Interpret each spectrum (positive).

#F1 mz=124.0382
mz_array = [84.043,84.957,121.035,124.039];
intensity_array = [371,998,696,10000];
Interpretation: Composition C6H6NO2+; not identified further. This scan alone may not settle the call. Retention time: 0.9 min.

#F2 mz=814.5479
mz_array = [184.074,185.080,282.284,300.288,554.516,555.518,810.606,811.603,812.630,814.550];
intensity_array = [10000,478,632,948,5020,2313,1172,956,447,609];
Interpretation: Likely the lipid PI-Cer 34:0;O4 (C40H80NO13P, [M+H]+). (p = 0.76). Retention time: 8.7 min.
Peaks:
- 300.288 = C18H38NO2+
- 554.516 = C34H68NO4+
- 814.550 = C40H81NO13P+ precursor

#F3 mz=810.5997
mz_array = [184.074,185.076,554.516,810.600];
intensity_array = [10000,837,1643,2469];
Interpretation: C46H85NO8P+; most likely C46H84NO8P as [M+H]+. No structure assigned. Likely class: Glycerophospholipids. (p = 0.91). Retention time: 9.1 min.
Peaks:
- 554.516 = C34H68NO4+
- 810.600 = C46H85NO8P+ precursor

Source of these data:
Mass spectrometer: maXis
Run type: blank
Study: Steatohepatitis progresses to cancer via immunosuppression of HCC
Tags: HCC, NAFLD, NASH
Accession: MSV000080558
